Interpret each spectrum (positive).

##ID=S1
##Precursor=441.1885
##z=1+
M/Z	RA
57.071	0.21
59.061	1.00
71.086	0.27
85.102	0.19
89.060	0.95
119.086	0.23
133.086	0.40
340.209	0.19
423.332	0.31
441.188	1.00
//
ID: Low-mass fragments fit 119.086 C9H11+, 89.060 C4H9O2+, 85.102 C6H13+, 71.086 C5H11+, 59.061 C2H7N2+, 57.071 C4H9+. Elutes at 76 s.

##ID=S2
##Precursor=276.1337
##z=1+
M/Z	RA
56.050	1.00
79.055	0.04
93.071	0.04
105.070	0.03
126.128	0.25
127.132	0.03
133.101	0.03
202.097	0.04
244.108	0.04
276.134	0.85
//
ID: Best ion formula, uncertain: C14H18N3O3+. Elutes at 78 s.
Fragment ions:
  56.050 C3H6N+
  202.097 C11H12N3O+ (C3H6O2 lost)
  244.108 C13H14N3O2+ (CH4O lost)
  276.134 C14H18N3O3+ precursor

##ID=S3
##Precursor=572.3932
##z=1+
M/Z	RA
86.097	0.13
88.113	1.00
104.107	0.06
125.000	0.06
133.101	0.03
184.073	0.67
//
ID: Low-mass fragments fit 104.107 C5H14NO+, 88.113 C5H14N+, 86.097 C5H12N+. Elutes at 89 s.

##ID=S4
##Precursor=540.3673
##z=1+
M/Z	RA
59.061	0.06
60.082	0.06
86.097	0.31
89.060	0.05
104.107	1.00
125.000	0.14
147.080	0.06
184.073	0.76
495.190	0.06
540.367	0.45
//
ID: C26H55NO8P+; most likely C26H54NO8P as [M+H]+. No structure assigned. Likely class: Glycerophospholipids. Elutes at 103 s.
Fragment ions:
  60.082 C3H10N+
  86.097 C5H12N+
  89.060 C4H9O2+
  104.107 C5H14NO+
  125.000 C2H6O4P+
  147.080 C10H11O+
  540.367 C26H55NO8P+ precursor

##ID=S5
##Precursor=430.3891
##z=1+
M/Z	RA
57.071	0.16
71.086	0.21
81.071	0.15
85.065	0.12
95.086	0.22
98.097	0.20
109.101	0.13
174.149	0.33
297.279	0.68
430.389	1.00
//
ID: Best ion formula, uncertain: C25H52NO4+. Elutes at 133 s.
Fragment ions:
  57.071 C4H9+
  71.086 C5H11+
  81.071 C6H9+
  85.065 C5H9O+
  95.086 C7H11+
  98.097 C6H12N+
  109.101 C8H13+
  174.149 C9H20NO2+
  297.279 C19H37O2+
  430.389 C25H52NO4+ precursor

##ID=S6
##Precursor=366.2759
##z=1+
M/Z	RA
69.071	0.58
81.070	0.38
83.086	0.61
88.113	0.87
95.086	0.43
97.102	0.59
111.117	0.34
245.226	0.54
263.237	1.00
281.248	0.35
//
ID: Best ion formula, uncertain: C19H41ClNO3+. Another ion of the same compound would help confirm this. Elutes at 140 s.
Fragment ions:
  69.071 C5H9+
  81.070 C6H9+
  83.086 C6H11+
  95.086 C7H11+
  97.102 C7H13+
  111.117 C8H15+

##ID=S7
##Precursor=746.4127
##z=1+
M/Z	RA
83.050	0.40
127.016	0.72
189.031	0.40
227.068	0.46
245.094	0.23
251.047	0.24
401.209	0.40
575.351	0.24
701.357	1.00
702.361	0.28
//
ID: Mass differences fit C2H7N to 701.357. Elutes at 141 s.

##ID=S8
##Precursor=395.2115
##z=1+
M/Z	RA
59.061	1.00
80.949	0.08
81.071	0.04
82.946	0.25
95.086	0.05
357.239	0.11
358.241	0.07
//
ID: Low-mass fragments fit 59.061 C2H7N2+. Candidate ion formulas, none certain: C27H27N2O+ (score 0.19, explains 56%). Elutes at 143 s.

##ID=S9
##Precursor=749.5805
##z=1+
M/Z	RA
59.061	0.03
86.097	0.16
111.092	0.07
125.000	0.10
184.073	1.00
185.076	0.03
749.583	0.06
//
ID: Low-mass fragments fit 111.092 C6H11N2+, 86.097 C5H12N+. Candidate ion formulas, none certain: C40H82N2O8P+ (score 0.43, explains 100%). Elutes at 157 s.

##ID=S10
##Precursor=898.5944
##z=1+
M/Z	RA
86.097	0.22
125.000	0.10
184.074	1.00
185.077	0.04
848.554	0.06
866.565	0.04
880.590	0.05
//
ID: Likely the lipid PC 44:10;O (C52H84NO9P, [M+H]+). Elutes at 161 s.
Fragment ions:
  86.097 C5H12N+
  125.000 C2H6O4P+
  880.590 C52H83NO8P+ (H2O lost)

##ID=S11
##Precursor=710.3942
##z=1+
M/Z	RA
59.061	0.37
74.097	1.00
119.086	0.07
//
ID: Low-mass fragments fit 119.086 C9H11+, 74.097 C4H12N+, 59.061 C2H7N2+. Elutes at 167 s.

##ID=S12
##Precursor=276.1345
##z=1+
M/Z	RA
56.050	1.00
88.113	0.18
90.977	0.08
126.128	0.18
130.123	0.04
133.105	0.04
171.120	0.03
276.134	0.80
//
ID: Low-mass fragments fit 126.128 C8H16N+, 88.113 C5H14N+, 56.050 C3H6N+. Candidate ion formulas, none certain: C14H18N3O3+ (score 0.76, explains 65%). If right, neutral C14H17N3O3, [M+H]+. Elutes at 169 s.

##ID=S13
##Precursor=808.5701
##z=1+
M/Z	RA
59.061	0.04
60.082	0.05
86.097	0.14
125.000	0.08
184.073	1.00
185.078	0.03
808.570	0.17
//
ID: [M+H]+ of C42H82NO11P; a weak lead is CCCCCCCCCCCCCCCC(=O)OCC(COP(=O)([O-])OCC[N+](C)(C)C)OC(=O)CCCCCCCC1OOC(CCCCCCCC)O1 or something close to it. Likely class: Glycerophospholipids. Elutes at 181 s.
Fragment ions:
  60.082 C3H10N+
  86.097 C5H12N+
  125.000 C2H6O4P+
  808.570 C42H83NO11P+ precursor

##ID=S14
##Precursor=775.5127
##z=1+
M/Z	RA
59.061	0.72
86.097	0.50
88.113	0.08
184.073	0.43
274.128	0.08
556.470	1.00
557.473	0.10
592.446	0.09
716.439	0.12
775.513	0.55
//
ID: Mass differences fit C3H9N to 716.439. Low-mass fragments fit 88.113 C5H14N+, 86.097 C5H12N+, 59.061 C2H7N2+. Elutes at 183 s.

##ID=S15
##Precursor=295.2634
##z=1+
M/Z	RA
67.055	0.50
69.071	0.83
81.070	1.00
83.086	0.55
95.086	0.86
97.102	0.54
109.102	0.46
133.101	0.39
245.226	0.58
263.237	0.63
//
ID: Tentatively the lipid FA 18:1;O methyl ester (C19H36O3, [M+H-H2O]+). Elutes at 203 s.
Fragment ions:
  67.055 C5H7+
  69.071 C5H9+
  81.070 C6H9+
  83.086 C6H11+
  95.086 C7H11+
  97.102 C7H13+
  109.102 C8H13+
  133.101 C10H13+
  245.226 C18H29+ (CH6O2 lost)
  263.237 C18H31O+ (CH4O lost)

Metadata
Organism: Homo sapiens
Run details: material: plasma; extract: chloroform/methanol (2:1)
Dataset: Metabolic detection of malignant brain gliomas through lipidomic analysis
Keywords: Malignant brain gliomas, Lipidomics
Accession: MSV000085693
